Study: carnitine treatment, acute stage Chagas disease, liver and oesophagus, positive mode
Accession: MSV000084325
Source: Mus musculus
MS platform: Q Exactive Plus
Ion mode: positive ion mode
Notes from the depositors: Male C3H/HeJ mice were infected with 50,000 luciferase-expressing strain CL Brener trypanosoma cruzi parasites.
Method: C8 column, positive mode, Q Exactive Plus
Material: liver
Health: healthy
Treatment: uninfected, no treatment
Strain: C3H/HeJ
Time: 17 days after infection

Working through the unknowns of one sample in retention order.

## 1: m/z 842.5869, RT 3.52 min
(60.0814, 615) C3H10N+
(71.0734, 412)
(86.0968, 3586) C5H12N+
(87.1000, 214)
(98.9844, 371)
(104.1073, 247)
(124.9998, 2320) C2H6O4P+
(146.9814, 155)
(184.0731, 9999) C5H15NO4P+
(185.0767, 673)
(186.0774, 125)
(661.4783, 133)
(785.4704, 153)
Result: A weak lead: PC 38:4;O2, C46H84NO10P, [M+H]+.

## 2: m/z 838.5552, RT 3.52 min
(60.0814, 581) C3H10N+
(67.0548, 111)
(71.0735, 425)
(81.0703, 115)
(86.0968, 3689) C5H12N+
(87.1001, 171)
(91.0546, 106)
(98.9844, 364)
(104.1072, 249)
(124.9997, 2156)
(146.9815, 304)
(184.0731, 9999)
(185.0767, 552)
(652.5341, 113)
(778.6059, 131)
Result: Best ion formula, uncertain: C44H82NNaO10P+. Likely class: Glycerophospholipids. Another ion of the same compound would help confirm this.

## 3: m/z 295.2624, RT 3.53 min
(55.0549, 6201) C4H7+
(57.0705, 2602) C4H9+
(67.0548, 6303) C5H7+
(69.0704, 9999) C5H9+
(71.0860, 1122) C5H11+
(79.0547, 2171) C6H7+
(81.0703, 9442) C6H9+
(83.0859, 6518) C6H11+
(91.0545, 2556) C7H7+
(93.0702, 3623) C7H9+
(95.0858, 7968) C7H11+
(97.0651, 1578) C6H9O+
(97.1014, 5239) C7H13+
(105.0700, 2636) C8H9+
(107.0857, 2785) C8H11+
(109.1013, 4421) C8H13+
(111.0805, 917) C7H11O+
(111.1169, 1878) C8H15+
(119.0855, 2556) C9H11+
(121.1012, 2607) C9H13+
(123.1168, 2126) C9H15+
(133.1011, 3056) C10H13+
(135.1167, 2016) C10H15+
(137.0960, 964) C9H13O+
(137.1322, 904) C10H17+
(147.1166, 2215) C11H15+
(149.1323, 1919) C11H17+
(161.1322, 1976) C12H17+
(163.1479, 1504) C12H19+
(175.1479, 1534)
(221.2259, 856) C16H29+ loss of C3H6O2
(245.2258, 7114) C18H29+ loss of CH6O2
(246.2291, 1399)
(263.2363, 7182) C18H31O+ loss of CH4O
(264.2399, 1423)
(295.2624, 1520) C19H35O2+ precursor
Result: A weak lead: FA 18:1;O methyl ester, C19H36O3, [M+H-H2O]+.

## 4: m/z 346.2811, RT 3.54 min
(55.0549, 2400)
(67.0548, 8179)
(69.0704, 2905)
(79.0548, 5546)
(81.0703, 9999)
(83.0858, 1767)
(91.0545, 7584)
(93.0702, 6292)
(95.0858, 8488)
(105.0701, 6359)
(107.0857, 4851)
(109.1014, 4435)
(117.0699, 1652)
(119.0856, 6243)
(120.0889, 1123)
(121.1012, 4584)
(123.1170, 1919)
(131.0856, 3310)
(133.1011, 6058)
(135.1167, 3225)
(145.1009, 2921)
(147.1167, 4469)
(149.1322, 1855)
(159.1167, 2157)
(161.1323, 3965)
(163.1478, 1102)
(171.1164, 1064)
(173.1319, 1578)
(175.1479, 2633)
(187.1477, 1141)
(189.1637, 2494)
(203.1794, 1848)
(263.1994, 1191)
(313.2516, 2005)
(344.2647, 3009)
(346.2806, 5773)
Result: Best ion formula, uncertain: C23H37O2+. What was isolated is the M+1 isotope of that ion.

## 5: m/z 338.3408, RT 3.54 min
(55.0549, 3957) C4H7+
(57.0705, 4345) C4H9+
(67.0548, 2224) C5H7+
(69.0704, 6537) C5H9+
(71.0860, 2397) C5H11+
(72.0812, 552) C4H10N+
(79.0546, 940) C6H7+
(81.0703, 3354) C6H9+
(83.0859, 5141) C6H11+
(85.1015, 1196) C6H13+
(86.0604, 789) C4H8NO+
(93.0701, 1588) C7H9+
(95.0858, 3174) C7H11+
(97.0650, 1307) C6H9O+
(97.1014, 4004) C7H13+
(100.0759, 1344) C5H10NO+
(107.0856, 1355) C8H11+
(109.1012, 1644) C8H13+
(111.0805, 1177) C7H11O+
(111.1169, 1462) C8H15+
(114.0914, 1171) C6H12NO+
(121.1011, 1506) C9H13+
(123.1167, 864) C9H15+
(125.0960, 712) C8H13O+
(125.1323, 455) C9H17+
(128.1069, 732) C7H14NO+
(135.1167, 1592) C10H15+
(139.1116, 487) C9H15O+
(142.1225, 486) C8H16NO+
(149.1322, 1061) C11H17+
(163.1478, 580) C12H19+
(303.3036, 1899) C22H39+ loss of H2O + NH3
(304.3070, 442)
(321.3142, 3015) C22H41O+ loss of NH3
(322.3176, 751)
(338.3407, 9999) C22H44NO+ precursor
Result: Likely formula C22H43NO ([M+H]+, ion C22H44NO+). Likely class: Fatty Acyls.

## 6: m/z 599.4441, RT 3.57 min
(55.0550, 4304) C4H7+
(57.0706, 7826) C4H9+
(67.0548, 9999) C5H7+
(69.0704, 4948) C5H9+
(71.0861, 4799) C5H11+
(72.0449, 1446) C3H6NO+
(79.0547, 5532) C6H7+
(81.0703, 9193) C6H9+
(83.0859, 3730) C6H11+
(85.1015, 2719) C6H13+
(91.0546, 8363) C7H7+
(93.0702, 4333) C7H9+
(95.0494, 1213) C6H7O+
(95.0858, 8817) C7H11+
(97.1015, 2409) C7H13+
(102.0374, 1609) C4H8NS+
(105.0701, 4401) C8H9+
(107.0857, 1964) C8H11+
(109.1014, 3615) C8H13+
(117.0699, 1581) C9H9+
(119.0856, 3054) C9H11+
(121.1011, 1647) C9H13+
(123.1167, 1208) C9H15+
(131.0637, 931) C5H11N2S+
(131.0854, 1507) C10H11+
(132.0476, 1371) C5H10NOS+
(133.1010, 1874) C10H13+
(149.0742, 3423) C5H13N2OS+
(203.1791, 1394) C15H23+
(264.2677, 2060) C18H34N+
(313.2729, 9521) C19H37O3+
(314.2763, 1714)
(392.3514, 1744) C25H46NO2+
(469.3815, 5087)
(470.3850, 1431)
(581.4345, 1431) C33H61N2O4S+ loss of H2O
Result: Likely formula C33H62N2O5S ([M+H]+, ion C33H63N2O5S+). This scan alone may not settle the call.
Candidates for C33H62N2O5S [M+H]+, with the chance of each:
0.15 CCCCCCCCC=CCCCCCCCCCCCC(=O)SCCNC(=O)CCNC(=O)C(O)C(C)(C)CO (in silico)
0.85 other

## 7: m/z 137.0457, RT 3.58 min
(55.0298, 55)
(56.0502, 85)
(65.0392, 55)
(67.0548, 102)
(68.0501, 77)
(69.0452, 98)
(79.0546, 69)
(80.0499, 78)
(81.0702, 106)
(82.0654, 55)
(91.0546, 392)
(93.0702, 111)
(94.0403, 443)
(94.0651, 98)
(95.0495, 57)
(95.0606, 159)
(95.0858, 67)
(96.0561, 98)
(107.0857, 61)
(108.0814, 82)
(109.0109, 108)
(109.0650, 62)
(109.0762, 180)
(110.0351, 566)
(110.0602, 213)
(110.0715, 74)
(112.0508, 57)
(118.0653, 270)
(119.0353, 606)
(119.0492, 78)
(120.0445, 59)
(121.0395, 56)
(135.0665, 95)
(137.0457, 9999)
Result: Tentatively Hypoxanthine, Oc1ncnc2nc[nH]c12 (C5H4N4O, [M+H]+).

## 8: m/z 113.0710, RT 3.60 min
(54.0345, 595) C3H4N+ loss of C2H5NO
(55.0549, 401) C4H7+ loss of CH2N2O
(56.0501, 426) C3H6N+ loss of C2H3NO
(58.0658, 569) C3H8N+ loss of C2HNO
(59.0498, 652) C3H7O+ loss of C2H2N2
(67.0548, 426)
(68.0500, 4186) C4H6N+ loss of CH3NO
(69.0341, 979) C4H5O+ loss of CH4N2
(69.0453, 471) C3H5N2+ loss of C2H4O
(69.0704, 1217)
(70.0293, 9999) C3H4NO+ loss of C2H5N
(70.0656, 3580) C4H8N+ loss of HNCO
(71.0326, 299)
(72.0449, 631) C3H6NO+ loss of C2H3N
(72.0812, 337)
(79.0547, 1484)
(83.0608, 4480) C4H7N2+ loss of CH2O
(84.0812, 355)
(86.0604, 1509) C4H8NO+ loss of HCN
(86.0716, 2037)
(87.0445, 842)
(88.0045, 1085)
(89.0022, 1241)
(95.0243, 1247)
(95.0607, 446) C5H7N2+ loss of H2O
(96.0082, 6058)
(96.0446, 311)
(96.0811, 1045)
(97.0104, 644)
(97.0652, 414)
(98.0074, 745)
(104.0821, 358)
(111.0203, 293)
(111.0556, 501)
(111.0918, 970)
(113.0710, 1344) C5H9N2O+ precursor
Result: Likely formula C5H8N2O ([M+H]+, ion C5H9N2O+).
